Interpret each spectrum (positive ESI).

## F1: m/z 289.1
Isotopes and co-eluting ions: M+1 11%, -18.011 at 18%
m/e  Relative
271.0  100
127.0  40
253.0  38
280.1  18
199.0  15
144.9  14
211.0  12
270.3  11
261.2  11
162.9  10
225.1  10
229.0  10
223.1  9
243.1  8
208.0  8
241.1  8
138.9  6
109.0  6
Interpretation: Tentative composition C12H17O8+. The call may need more than this one scan. Elutes at 28.8 min. Collision energy 35.

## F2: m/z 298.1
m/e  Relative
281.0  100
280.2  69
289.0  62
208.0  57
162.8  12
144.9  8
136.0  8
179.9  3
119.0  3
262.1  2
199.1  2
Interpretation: Tentative composition C11H24NO8+. The call may need more than this one scan. Elutes at 29.9 min. Collision energy 35.

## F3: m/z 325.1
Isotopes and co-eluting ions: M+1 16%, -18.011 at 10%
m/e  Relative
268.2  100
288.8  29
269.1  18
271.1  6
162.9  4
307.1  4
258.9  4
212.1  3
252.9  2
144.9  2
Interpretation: Tentative composition C12H21O10+. The call may need more than this one scan. Elutes at 33.2 min. Collision energy 35.

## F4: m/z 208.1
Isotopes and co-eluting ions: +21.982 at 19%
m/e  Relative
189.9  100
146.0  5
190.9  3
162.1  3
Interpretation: Tentative composition C10H10NO4+. The call may need more than this one scan. Elutes at 34.0 min. Collision energy 35.

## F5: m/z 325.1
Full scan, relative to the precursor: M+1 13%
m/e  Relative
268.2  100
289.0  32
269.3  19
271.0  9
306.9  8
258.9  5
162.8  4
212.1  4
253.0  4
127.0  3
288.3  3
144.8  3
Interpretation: Tentative composition C12H21O10+. The call may need more than this one scan. Elutes at 34.4 min. Collision energy 35.

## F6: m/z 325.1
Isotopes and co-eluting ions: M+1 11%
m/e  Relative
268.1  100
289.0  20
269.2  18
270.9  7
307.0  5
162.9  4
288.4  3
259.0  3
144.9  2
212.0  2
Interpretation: Tentative composition C12H21O10+. The call may need more than this one scan. Elutes at 35.4 min. Collision energy 35.

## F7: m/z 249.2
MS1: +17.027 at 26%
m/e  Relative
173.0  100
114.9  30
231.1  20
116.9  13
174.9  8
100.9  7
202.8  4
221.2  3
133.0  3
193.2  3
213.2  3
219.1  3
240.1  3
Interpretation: Tentative composition C13H29O4+. The call may need more than this one scan. Elutes at 36.4 min. Collision energy 35.

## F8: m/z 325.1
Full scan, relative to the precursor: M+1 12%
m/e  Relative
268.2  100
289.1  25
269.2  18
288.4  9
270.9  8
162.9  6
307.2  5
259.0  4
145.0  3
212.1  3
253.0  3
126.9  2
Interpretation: Tentative composition C12H21O10+. The call may need more than this one scan. Elutes at 36.4 min. Collision energy 35.

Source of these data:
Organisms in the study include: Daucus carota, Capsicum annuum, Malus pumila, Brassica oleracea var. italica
Instrument: LTQ-FT (Thermo Fisher Scientific)
This injection: isolate: KDRI2022_SE62_KP007; organism: Vitis sp.; tissue: flesh of fruit
Title: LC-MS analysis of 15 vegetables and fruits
